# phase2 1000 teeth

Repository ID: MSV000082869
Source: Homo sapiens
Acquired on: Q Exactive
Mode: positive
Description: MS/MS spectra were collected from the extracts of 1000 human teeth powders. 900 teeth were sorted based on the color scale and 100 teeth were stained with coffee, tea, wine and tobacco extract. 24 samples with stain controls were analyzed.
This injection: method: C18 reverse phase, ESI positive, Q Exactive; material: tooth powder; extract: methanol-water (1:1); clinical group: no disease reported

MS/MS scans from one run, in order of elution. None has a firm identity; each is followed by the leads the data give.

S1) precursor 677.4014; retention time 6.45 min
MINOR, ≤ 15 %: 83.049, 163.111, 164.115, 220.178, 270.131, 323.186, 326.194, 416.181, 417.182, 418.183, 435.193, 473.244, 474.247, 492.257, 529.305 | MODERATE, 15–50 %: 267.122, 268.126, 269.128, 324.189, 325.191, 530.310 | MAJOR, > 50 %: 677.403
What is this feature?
Fragments with one fitting formula: 83.049 C5H7O+.

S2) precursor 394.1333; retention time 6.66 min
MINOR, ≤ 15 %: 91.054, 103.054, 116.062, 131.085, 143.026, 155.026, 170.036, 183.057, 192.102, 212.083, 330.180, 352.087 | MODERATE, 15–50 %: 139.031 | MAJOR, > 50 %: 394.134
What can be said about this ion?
Candidate ion formulas, none certain: C21H26Cl2NO2+ 0.12. Neutral losses: C3H6 to 352.087. Fragments with one fitting formula: 131.085 C10H11+, 91.054 C7H7+.

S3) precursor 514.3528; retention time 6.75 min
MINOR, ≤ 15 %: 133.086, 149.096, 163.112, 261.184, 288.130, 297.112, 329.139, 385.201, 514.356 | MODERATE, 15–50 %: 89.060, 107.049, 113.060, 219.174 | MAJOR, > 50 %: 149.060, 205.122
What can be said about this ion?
Likely formula C31H44O5 ([M+NH4]+, ion C31H48NO5+).
Fragment ions: m/z 107.049 C7H7O+ | m/z 113.060 C6H9O2+ | m/z 149.060 C9H9O2+ | m/z 149.096 C10H13O+ | m/z 163.112 C11H15O+ | m/z 205.122 C13H17O2+ | m/z 219.174 C15H23O+ | m/z 261.184 C17H25O2+ | m/z 329.139 C19H21O5+ | m/z 385.201 C23H29O5+ | m/z 514.356 precursor
Structure candidates for C31H44O5 [M+NH4]+, most likely first: Cc1cc(CCC(=O)O)cc(C(C)(C)C)c1OC(=O)CCc1cc(C(C)(C)C)c(O)c(C(C)(C)C)c1 15% | other 85%

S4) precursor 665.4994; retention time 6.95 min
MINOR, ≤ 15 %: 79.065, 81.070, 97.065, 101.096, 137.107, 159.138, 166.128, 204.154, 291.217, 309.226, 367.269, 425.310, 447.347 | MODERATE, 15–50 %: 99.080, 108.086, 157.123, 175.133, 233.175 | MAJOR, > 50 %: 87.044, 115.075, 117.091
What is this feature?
Candidate ion formulas, none certain: C39H69O8+ 0.22; C40H65N4O4+ 0.09. Fragments with one fitting formula: 157.123 C9H17O2+, 137.107 C8H13N2+, 117.091 C6H13O2+, 115.075 C6H11O2+, 101.096 C6H13O+, 99.080 C6H11O+, 97.065 C6H9O+, 87.044 C4H7O2+, 81.070 C6H9+.

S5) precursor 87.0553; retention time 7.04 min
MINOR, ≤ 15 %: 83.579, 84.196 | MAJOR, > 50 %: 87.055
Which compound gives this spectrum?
Ion formula probably C3H7N2O+. This scan alone may not settle the call.

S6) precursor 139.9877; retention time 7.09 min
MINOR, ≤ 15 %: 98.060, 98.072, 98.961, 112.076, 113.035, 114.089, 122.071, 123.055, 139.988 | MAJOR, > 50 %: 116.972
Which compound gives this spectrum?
Reads as inorganic or metal-containing ion. This scan alone may not settle the call.

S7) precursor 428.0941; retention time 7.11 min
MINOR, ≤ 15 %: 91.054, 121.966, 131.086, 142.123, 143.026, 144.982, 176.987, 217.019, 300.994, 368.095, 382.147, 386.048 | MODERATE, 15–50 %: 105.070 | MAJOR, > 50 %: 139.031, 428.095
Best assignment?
Ion formula probably C21H25Cl3NO2+.
Fragment ions: m/z 105.070 C8H9+ | m/z 131.086 C10H11+ | m/z 139.031 C8H8Cl+ | m/z 142.123 C8H16NO+ | m/z 143.026 C7H8ClO+ | m/z 176.987 C7H7Cl2O+ | m/z 386.048 C18H19Cl3NO2+ | m/z 428.095 precursor

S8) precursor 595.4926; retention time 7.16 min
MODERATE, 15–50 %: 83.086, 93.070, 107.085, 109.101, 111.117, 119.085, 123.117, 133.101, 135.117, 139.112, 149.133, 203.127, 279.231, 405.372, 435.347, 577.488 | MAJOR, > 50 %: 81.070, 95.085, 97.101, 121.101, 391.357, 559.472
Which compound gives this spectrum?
Likely formula C36H66O6 ([M+H]+, ion C36H67O6+). Likely class: Fatty Acyls.
Fragment ions: m/z 81.070 C6H9+ | m/z 83.086 C6H11+ | m/z 93.070 C7H9+ | m/z 95.085 C7H11+ | m/z 97.101 C7H13+ | m/z 107.085 C8H11+ | m/z 109.101 C8H13+ | m/z 111.117 C8H15+ | m/z 119.085 C9H11+ | m/z 121.101 C9H13+ | m/z 123.117 C9H15+ | m/z 133.101 C10H13+ | m/z 135.117 C10H15+ | m/z 139.112 C9H15O+ | m/z 149.133 C11H17+ | m/z 203.127 C10H19O4+ | m/z 279.231 C18H31O2+ | m/z 391.357 C26H47O2+ | m/z 405.372 C27H49O2+ | m/z 435.347 C27H47O4+ | m/z 559.472 C36H63O4+

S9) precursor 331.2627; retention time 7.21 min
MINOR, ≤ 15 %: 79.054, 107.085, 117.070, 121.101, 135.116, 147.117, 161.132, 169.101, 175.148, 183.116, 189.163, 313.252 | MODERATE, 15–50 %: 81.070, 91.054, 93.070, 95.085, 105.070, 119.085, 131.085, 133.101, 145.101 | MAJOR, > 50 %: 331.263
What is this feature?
Likely formula C22H34O2 ([M+H]+, ion C22H35O2+).
Fragment ions: m/z 79.054 C6H7+ | m/z 81.070 C6H9+ | m/z 91.054 C7H7+ | m/z 93.070 C7H9+ | m/z 95.085 C7H11+ | m/z 105.070 C8H9+ | m/z 107.085 C8H11+ | m/z 117.070 C9H9+ | m/z 119.085 C9H11+ | m/z 121.101 C9H13+ | m/z 131.085 C10H11+ | m/z 133.101 C10H13+ | m/z 135.116 C10H15+ | m/z 145.101 C11H13+ | m/z 147.117 C11H15+ | m/z 161.132 C12H17+ | m/z 169.101 C13H13+ | m/z 175.148 C13H19+ | m/z 189.163 C14H21+ | m/z 313.252 C22H33O+ | m/z 331.263 precursor

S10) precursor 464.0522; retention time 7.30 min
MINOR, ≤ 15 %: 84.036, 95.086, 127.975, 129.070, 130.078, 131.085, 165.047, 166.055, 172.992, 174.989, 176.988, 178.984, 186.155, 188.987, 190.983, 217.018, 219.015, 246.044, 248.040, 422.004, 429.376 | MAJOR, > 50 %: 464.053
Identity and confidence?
Fragments with one fitting formula: 131.085 C10H11+, 129.070 C10H9+, 95.086 C7H11+.

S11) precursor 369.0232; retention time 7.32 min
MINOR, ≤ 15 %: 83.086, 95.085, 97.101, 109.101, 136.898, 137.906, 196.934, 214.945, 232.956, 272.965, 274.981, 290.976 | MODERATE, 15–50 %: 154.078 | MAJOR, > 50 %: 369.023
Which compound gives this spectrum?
Reads as inorganic or metal-containing ion.

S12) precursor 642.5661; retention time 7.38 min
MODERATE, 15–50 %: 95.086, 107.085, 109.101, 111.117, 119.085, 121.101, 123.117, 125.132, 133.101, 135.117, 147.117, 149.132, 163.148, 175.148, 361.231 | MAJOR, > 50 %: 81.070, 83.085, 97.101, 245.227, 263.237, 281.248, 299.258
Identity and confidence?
Ion formula probably C38H76NO6+.
Fragment ions: m/z 81.070 C6H9+ | m/z 83.085 C6H11+ | m/z 95.086 C7H11+ | m/z 97.101 C7H13+ | m/z 107.085 C8H11+ | m/z 109.101 C8H13+ | m/z 111.117 C8H15+ | m/z 119.085 C9H11+ | m/z 121.101 C9H13+ | m/z 123.117 C9H15+ | m/z 125.132 C9H17+ | m/z 133.101 C10H13+ | m/z 135.117 C10H15+ | m/z 147.117 C11H15+ | m/z 149.132 C11H17+ | m/z 163.148 C12H19+ | m/z 175.148 C13H19+ | m/z 245.227 C18H29+ | m/z 263.237 C18H31O+ | m/z 281.248 C18H33O2+ | m/z 299.258 C18H35O3+

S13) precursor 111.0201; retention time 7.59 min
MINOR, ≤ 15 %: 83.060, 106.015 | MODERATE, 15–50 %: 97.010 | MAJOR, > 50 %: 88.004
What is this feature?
Ion formula probably C2H8O3P+. This scan alone may not settle the call. Some main peaks are unassigned, so the spectrum may be mixed.

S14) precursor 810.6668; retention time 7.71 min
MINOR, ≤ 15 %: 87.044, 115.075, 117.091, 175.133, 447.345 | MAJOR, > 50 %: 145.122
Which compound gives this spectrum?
Fragments with one fitting formula: 145.122 C8H17O2+, 117.091 C6H13O2+, 115.075 C6H11O2+.

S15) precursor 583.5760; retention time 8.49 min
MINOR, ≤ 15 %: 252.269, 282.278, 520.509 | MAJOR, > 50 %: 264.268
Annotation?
A weak lead: Cer 36:1;O2, C36H71NO3, [M+NH4]+.
Fragment ions: m/z 252.269 C17H34N+ | m/z 264.268 C18H34N+ | m/z 282.278 C18H36NO+ | m/z 520.509 C34H66NO2+

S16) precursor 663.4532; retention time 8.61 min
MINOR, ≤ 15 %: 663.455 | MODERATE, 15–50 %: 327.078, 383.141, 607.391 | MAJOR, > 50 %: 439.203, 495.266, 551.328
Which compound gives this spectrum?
Candidate ion formulas, none certain: C42H64O4P+ 0.63. Top candidate: [M+H]+ of C42H63O4P. If C42H64O4P+: assigned ions: 607.391 C38H56O4P+, 551.328 C34H48O4P+, 495.266 C30H40O4P+, 439.203 C26H32O4P+, 383.141 C22H24O4P+, 327.078 C18H16O4P+. Neutral losses: C4H8 to 607.391.

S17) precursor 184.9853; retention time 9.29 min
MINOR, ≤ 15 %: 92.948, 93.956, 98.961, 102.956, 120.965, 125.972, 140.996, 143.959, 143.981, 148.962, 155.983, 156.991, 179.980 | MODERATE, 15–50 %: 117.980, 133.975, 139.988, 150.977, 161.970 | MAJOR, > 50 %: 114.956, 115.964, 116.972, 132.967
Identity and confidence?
Reads as inorganic or metal-containing ion.

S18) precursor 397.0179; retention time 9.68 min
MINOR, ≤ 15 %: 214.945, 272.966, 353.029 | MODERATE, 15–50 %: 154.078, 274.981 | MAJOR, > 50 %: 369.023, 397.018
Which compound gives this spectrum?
Candidate ion formulas, none certain: C19H14BrN2O3+ 0.24. Neutral losses: CO to 369.023, CO2 to 353.029.

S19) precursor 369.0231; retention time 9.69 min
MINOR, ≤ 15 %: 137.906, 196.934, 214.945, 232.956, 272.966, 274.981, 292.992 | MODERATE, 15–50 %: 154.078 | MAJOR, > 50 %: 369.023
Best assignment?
Reads as inorganic or metal-containing ion.

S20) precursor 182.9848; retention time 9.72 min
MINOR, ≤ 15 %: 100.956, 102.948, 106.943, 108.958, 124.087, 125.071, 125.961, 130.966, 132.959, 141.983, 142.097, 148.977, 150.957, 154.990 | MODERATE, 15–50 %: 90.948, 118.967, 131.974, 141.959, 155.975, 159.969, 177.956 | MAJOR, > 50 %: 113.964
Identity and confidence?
Reads as inorganic or metal-containing ion.

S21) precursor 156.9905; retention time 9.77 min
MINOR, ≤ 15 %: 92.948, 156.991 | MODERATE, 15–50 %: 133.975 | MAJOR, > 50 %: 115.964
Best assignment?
Reads as inorganic or metal-containing ion.

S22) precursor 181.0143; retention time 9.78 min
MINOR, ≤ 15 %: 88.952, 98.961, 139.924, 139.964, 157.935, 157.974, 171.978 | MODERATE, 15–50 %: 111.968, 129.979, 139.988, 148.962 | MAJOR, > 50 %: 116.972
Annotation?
Reads as inorganic or metal-containing ion.
